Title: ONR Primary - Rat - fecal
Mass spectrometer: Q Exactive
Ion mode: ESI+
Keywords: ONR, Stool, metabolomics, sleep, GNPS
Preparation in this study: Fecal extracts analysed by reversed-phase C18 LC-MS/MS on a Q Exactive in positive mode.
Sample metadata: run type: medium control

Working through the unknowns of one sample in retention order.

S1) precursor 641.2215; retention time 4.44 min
- 181.049 / 100 <C9H9O4+>
- 167.070 / 76 <C9H11O3+>
- 173.060 / 27 <C11H9O2+>
- 385.128 / 15 <C21H21O7+>
- 233.081 / 14 <C13H13O4+>
- 359.112 / 10 <C19H19O7+>
- 205.086 / 8 <C12H13O3+>
- 387.144 / 8 <C21H23O7+>
- 107.049 / 8 <C7H7O+>
- 145.065 / 7 <C10H9O+>
- 417.155 / 6 <C22H25O8+>
- 225.075 / 6 <C11H13O5+>
- 357.133 / 6 <C20H21O6+>
- 137.060 / 6 <C8H9O2+>
C33H37O13+; most likely C33H36O13 as [M+H]+. No structure assigned. Class: Furanoid lignans.

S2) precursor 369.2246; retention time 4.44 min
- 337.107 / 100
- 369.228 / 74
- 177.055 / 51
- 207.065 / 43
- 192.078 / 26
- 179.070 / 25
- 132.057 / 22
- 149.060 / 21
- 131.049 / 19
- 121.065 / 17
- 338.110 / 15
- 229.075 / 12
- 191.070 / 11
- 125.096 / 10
Fragments with one fitting formula: 125.096 C8H13O+, 121.065 C8H9O+.

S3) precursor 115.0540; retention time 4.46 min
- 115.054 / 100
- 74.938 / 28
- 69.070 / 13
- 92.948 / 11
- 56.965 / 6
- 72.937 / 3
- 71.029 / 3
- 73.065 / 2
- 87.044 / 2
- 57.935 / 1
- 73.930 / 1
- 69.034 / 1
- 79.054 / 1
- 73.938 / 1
Ion formula C9H7+; adduct and structure open. This ion alone may not settle the call.

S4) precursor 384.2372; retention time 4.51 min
- 243.174 / 100 <C17H23O+>
- 303.194 / 86 <C19H27O3+ (CH7NO3 lost)>
- 95.085 / 71 <C7H11+>
- 349.201 / 70 <C20H29O5+ (H2O + NH3 lost)>
- 181.050 / 54 <C9H9O4+>
- 285.185 / 54 <C19H25O2+ (CH9NO4 lost)>
- 257.189 / 47 <C18H25O+>
- 109.101 / 45 <C8H13+>
- 167.106 / 43 <C10H15O2+>
- 107.086 / 40 <C8H11+>
- 125.096 / 37 <C8H13O+>
- 173.132 / 36 <C13H17+>
- 137.060 / 36 <C8H9O2+>
- 331.189 / 34 <C20H27O4+ (2 H2O + NH3 lost)>
Tentative composition C20H34NO6+.

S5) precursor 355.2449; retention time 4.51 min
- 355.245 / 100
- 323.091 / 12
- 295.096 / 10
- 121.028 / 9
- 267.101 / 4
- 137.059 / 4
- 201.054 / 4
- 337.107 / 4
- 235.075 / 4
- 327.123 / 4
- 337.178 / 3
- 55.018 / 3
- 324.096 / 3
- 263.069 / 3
Fragments with one fitting formula: 55.018 C3H3O+.

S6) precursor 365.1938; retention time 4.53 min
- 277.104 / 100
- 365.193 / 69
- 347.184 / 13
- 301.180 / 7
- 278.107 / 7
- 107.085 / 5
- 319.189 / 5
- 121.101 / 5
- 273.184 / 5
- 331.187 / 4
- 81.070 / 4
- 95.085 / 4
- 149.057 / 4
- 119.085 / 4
Neutral losses: H2O to 347.184. Fragments with one fitting formula: 121.101 C9H13+, 107.085 C8H11+.

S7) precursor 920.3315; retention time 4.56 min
- 167.070 / 100 <C9H11O3+>
- 121.028 / 75 <C7H5O2+>
- 245.081 / 40 <C14H13O4+>
- 417.154 / 16 <C22H25O8+>
- 181.049 / 15 <C9H9O4+>
- 191.070 / 14 <C11H11O3+>
- 107.049 / 14 <C7H7O+>
- 263.091 / 11 <C14H15O5+>
- 399.142 / 10 <C22H23O7+>
- 367.118 / 9 <C21H19O6+>
- 233.080 / 8
- 235.096 / 6 <C13H15O4+>
- 349.106 / 6 <C21H17O5+>
- 161.060 / 5 <C10H9O2+>
C47H54NO18+; most likely C47H50O18 as [M+NH4]+. No structure assigned.

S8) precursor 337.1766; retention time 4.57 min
- 337.177 / 100 <C20H26NaO3+ (precursor)>
- 273.184 / 18 <C18H25O2+ (C2HNaO lost)>
- 95.085 / 16 <C7H11+>
- 319.189 / 14
- 291.195 / 13
- 305.080 / 13
- 81.070 / 13 <C6H9+>
- 277.085 / 13
- 318.214 / 13
- 105.070 / 12 <C8H9+>
- 79.054 / 12 <C6H7+>
- 93.070 / 12 <C7H9+>
- 149.096 / 11 <C10H13O+>
- 109.101 / 10 <C8H13+>
Tentative composition C20H26NaO3+.

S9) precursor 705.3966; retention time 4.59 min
- 373.198 / 100 <C20H30NaO5+>
- 355.188 / 49 <C20H28NaO4+>
- 337.176 / 20
- 374.202 / 11
- 356.193 / 9
- 353.173 / 3
- 338.183 / 3
- 355.235 / 2
- 121.029 / 2
- 371.185 / 2
- 375.214 / 2
Tentative composition C40H58NaO9+. This ion alone may not settle the call.

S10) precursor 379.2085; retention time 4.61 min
- 379.210 / 100 <C19H32NaO6+ (precursor)>
- 211.094 / 26 <C9H16NaO4+>
- 339.156 / 21
- 191.105 / 13 <C10H16NaO2+>
- 333.204 / 11 <C18H30NaO4+ (CH2O2 lost)>
- 361.200 / 11
- 361.162 / 10
- 321.145 / 8
- 121.101 / 7 <C9H13+>
- 195.099 / 7 <C9H16NaO3+>
- 225.074 / 6
- 263.088 / 6 <C12H16NaO5+>
- 315.194 / 5 <C18H28NaO3+ (CH2O2 + H2O lost)>
- 109.101 / 5 <C8H13+>
Tentative composition C19H32NaO6+.

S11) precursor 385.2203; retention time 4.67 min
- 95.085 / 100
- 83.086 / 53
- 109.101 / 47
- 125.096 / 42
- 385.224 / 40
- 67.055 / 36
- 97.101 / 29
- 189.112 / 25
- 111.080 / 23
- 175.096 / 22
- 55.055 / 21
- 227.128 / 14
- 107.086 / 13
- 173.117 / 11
Fragments with one fitting formula: 173.117 C9H17O3+, 125.096 C8H13O+, 111.080 C7H11O+, 109.101 C8H13+, 107.086 C8H11+, 97.101 C7H13+, 95.085 C7H11+, 83.086 C6H11+, 67.055 C5H7+, 55.055 C4H7+. Formula candidates: C20H33O7+ 0.41.

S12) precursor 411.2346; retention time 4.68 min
- 411.236 / 100 <C20H36NaO7+ (precursor)>
- 195.099 / 12 <C9H16NaO3+>
- 371.183 / 7
- 251.125 / 6 <C12H20NaO4+>
- 109.101 / 6 <C8H13+>
- 239.126 / 3 <C11H20NaO4+>
- 217.144 / 3 <C11H21O4+>
- 125.096 / 3 <C8H13O+>
- 81.070 / 3 <C6H9+>
- 211.095 / 3 <C9H16NaO4+>
- 67.055 / 2 <C5H7+>
- 137.060 / 2 <C8H9O2+>
- 387.207 / 2
- 97.101 / 2 <C7H13+>
Tentative composition C20H36NaO7+.

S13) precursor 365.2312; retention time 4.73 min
- 365.232 / 100 <C21H33O5+ (precursor)>
- 287.200 / 71 <C19H27O2+ (C2H6O3 lost)>
- 279.159 / 60 <C16H23O4+ (C5H10O lost)>
- 113.096 / 46 <C7H13O+>
- 347.184 / 41
- 241.195 / 39 <C18H25+>
- 173.132 / 35 <C13H17+>
- 135.080 / 26 <C9H11O+>
- 81.070 / 26 <C6H9+>
- 107.085 / 23 <C8H11+>
- 125.096 / 23 <C8H13O+>
- 121.101 / 22 <C9H13+>
- 141.091 / 20 <C8H13O2+>
- 269.189 / 19 <C19H25O+ (C2H8O4 lost)>
C21H33O5+; most likely C21H32O5 as [M+H]+. No structure assigned.

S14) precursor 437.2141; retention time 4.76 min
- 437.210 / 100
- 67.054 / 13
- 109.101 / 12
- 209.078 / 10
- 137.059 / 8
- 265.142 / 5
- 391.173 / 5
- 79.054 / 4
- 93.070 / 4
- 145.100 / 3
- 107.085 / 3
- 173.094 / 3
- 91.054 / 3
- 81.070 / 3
Neutral losses: C2H6O to 391.173. Fragments with one fitting formula: 109.101 C8H13+, 107.085 C8H11+, 93.070 C7H9+, 91.054 C7H7+, 81.070 C6H9+, 79.054 C6H7+, 67.054 C5H7+. Often a marker: 91.054 (benzyl or tropylium); isomers are possible.

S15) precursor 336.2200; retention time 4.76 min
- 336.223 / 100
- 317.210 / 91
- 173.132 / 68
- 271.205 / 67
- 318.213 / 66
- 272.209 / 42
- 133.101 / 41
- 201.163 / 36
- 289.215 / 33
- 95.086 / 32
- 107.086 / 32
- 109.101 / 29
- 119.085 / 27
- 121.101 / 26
Fragments with one fitting formula: 173.132 C13H17+, 133.101 C10H13+, 121.101 C9H13+, 119.085 C9H11+, 109.101 C8H13+, 107.086 C8H11+, 95.086 C7H11+.
